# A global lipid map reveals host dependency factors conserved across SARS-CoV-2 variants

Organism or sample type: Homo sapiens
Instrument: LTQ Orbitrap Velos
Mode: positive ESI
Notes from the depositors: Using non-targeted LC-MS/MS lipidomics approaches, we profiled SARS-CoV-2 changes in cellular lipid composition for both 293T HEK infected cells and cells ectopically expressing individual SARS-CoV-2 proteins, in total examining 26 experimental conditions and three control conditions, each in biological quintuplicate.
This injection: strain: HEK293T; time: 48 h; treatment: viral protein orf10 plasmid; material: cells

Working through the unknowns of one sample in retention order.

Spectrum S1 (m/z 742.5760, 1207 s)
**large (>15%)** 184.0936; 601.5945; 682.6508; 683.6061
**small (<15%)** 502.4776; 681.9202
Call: Best ion formula, uncertain: C42H81NO7P+. A better scan would help confirm this.

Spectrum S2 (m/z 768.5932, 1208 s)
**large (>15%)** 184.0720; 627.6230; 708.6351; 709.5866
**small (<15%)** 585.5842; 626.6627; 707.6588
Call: Best ion formula, uncertain: C44H83NO7P+.

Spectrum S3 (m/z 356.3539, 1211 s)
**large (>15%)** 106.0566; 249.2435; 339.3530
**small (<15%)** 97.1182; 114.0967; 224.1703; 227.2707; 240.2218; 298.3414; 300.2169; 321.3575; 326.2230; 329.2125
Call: Best ion formula, uncertain: C22H46NO2+. Much of the strong signal is not assigned to this ion.

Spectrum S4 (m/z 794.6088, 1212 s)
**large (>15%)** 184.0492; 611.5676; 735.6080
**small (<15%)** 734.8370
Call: Best ion formula, uncertain: C46H85NO7P+. A better scan would help confirm this.

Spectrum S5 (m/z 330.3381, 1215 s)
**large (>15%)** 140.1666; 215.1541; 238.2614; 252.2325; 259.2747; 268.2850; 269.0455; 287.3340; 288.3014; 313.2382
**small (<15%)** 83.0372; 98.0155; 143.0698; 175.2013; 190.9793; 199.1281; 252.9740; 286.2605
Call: Best ion formula, uncertain: C20H44NO2+. A better scan would help confirm this. Much of the strong signal is not assigned to this ion.

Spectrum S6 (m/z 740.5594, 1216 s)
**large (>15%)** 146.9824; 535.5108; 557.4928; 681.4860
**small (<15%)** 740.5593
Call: Tentatively the lipid PC O-32:1 (C40H80NO7P, [M+Na]+).
Peak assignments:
146.9824 C2H5NaO4P+
535.5108 C35H67O3+
557.4928 C35H66NaO3+
681.4860 C37H71NaO7P+
740.5593 precursor

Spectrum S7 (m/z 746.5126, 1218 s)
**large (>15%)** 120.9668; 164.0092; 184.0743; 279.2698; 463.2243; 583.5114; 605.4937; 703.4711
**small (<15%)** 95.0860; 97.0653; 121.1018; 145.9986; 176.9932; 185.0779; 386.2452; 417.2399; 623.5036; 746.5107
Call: Best ion formula, uncertain: C41H74NNaO7P+. Class: Glycerophospholipids. A better scan would help confirm this.
Peak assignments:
95.0860 C7H11+
97.0653 C6H9O+
121.1018 C9H13+
145.9986 C2H6NNaO3P+
164.0092 C2H8NNaO4P+
176.9932 C3H7NaO5P+
279.2698 C19H35O+
386.2452 C18H38NNaO4P+
417.2399 C19H39NaO6P+
463.2243 C23H37NaO6P+
583.5114 C39H67O3+
703.4711 C39H69NaO7P+
746.5107 precursor

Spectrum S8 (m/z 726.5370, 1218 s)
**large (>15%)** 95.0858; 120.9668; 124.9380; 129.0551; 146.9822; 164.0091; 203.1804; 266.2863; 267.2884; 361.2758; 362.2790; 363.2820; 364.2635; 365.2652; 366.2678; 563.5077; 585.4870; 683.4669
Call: Best ion formula, uncertain: C41H75NO7P+. What was isolated is the M+2 isotope of that ion.

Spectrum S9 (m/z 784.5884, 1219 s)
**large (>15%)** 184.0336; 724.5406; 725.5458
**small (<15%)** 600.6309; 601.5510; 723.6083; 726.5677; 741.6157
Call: Best ion formula, uncertain: C44H83NO8P+. A better scan would help confirm this.

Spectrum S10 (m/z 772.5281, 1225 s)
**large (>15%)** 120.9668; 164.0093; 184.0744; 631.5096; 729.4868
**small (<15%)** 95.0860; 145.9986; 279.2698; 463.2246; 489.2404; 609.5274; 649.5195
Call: Best ion formula, uncertain: C43H76NNaO7P+. Class: Glycerophospholipids.
Peak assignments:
95.0860 C7H11+
145.9986 C2H6NNaO3P+
164.0093 C2H8NNaO4P+
279.2698 C19H35O+
489.2404 C25H39NaO6P+
609.5274 C41H69O3+
729.4868 C41H71NaO7P+

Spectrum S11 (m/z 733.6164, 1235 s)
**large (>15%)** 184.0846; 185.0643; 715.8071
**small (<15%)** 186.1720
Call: Best ion formula, uncertain: C41H84N2O6P+. What was isolated is the M+2 isotope of that ion.

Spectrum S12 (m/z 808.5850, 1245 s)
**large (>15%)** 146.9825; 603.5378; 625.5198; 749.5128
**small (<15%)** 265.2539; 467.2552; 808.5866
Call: Ion formula C44H84NNaO8P+; adduct and structure open. Class: Glycerophospholipids.
Peak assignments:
146.9825 C2H5NaO4P+
265.2539 C18H33O+
467.2552 C23H41NaO6P+
603.5378 C39H71O4+
749.5128 C41H75NaO8P+
808.5866 precursor

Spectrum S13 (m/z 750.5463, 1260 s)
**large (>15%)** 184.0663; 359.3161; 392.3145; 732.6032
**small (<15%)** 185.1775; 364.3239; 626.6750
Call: Best ion formula, uncertain: C43H77NO7P+.

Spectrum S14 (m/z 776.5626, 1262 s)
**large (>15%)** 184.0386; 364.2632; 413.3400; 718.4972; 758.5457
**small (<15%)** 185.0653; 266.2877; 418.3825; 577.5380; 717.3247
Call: Best ion formula, uncertain: C45H79NO7P+.
Peak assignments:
184.0386 C4H11NO5P+
364.2632 C18H39NO4P+
577.5380 C41H69O+
718.4972 C42H71O7P+•

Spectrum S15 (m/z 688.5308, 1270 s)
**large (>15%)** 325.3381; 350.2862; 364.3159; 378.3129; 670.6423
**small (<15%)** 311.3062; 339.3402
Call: Ion formula C38H75NO7P+; adduct and structure open. A better scan would help confirm this.

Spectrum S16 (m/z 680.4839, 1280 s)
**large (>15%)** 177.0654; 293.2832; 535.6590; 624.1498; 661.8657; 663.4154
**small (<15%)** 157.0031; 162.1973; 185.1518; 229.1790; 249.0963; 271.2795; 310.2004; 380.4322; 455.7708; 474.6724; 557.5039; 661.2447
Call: Best ion formula, uncertain: C42H67NO4P+. Another ion of the same compound would help confirm this. Much of the strong signal is not assigned to this ion.

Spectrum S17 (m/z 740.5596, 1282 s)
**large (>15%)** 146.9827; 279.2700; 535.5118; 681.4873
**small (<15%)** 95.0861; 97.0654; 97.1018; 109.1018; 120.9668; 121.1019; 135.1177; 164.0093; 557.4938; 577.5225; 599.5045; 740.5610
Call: C40H80NNaO7P+; most likely C40H80NO7P as [M+Na]+. No structure assigned. Class: Glycerophospholipids.
Peak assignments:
95.0861 C7H11+
97.0654 C6H9O+
97.1018 C7H13+
109.1018 C8H13+
121.1019 C9H13+
146.9827 C2H5NaO4P+
164.0093 C2H8NNaO4P+
279.2700 C19H35O+
535.5118 C35H67O3+
557.4938 C35H66NaO3+
577.5225 C37H69O4+
681.4873 C37H71NaO7P+
740.5610 precursor

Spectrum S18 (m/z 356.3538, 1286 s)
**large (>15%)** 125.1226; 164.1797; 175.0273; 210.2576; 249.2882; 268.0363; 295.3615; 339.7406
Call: Best ion formula, uncertain: C22H46NO2+. Much of the strong signal is not assigned to this ion.

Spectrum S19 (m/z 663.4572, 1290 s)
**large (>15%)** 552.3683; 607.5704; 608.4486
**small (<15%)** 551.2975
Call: Ion formula C42H64O4P+; adduct and structure open. A better scan would help confirm this. Much of the strong signal is not assigned to this ion.

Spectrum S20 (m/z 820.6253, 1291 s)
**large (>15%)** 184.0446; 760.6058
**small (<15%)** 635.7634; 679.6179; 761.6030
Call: Best ion formula, uncertain: C48H87NO7P+.
Peak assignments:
679.6179 C43H84O3P+
760.6058 C46H83NO5P+

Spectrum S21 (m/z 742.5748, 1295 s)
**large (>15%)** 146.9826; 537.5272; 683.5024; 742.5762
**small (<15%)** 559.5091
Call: C40H82NNaO7P+; most likely C40H82NO7P as [M+Na]+. No structure assigned. Class: Glycerophospholipids.
Peak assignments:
146.9826 C2H5NaO4P+
537.5272 C35H69O3+
559.5091 C35H68NaO3+
683.5024 C37H73NaO7P+
742.5762 precursor

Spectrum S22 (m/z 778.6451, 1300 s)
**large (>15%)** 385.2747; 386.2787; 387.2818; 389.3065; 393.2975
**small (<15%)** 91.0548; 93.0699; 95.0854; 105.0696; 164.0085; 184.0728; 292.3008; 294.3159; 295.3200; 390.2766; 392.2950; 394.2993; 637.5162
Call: By mass alone: 93.0699 C7H9+, 91.0548 C7H7+. Formula: undetermined. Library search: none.

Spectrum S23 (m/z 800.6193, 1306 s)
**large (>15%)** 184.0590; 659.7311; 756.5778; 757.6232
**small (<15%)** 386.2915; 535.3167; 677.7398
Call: Best ion formula, uncertain: C45H87NO8P+. Much of the strong signal is not assigned to this ion.

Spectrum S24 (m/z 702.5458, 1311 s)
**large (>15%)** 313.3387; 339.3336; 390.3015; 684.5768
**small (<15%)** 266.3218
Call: Best ion formula, uncertain: C39H77NO7P+. A better scan would help confirm this. Much of the strong signal is not assigned to this ion.

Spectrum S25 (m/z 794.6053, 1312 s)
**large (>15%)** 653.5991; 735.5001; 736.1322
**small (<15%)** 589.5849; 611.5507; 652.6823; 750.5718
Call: Ion formula C44H86NNaO7P+; adduct and structure open. A better scan would help confirm this. Much of the strong signal is not assigned to this ion.
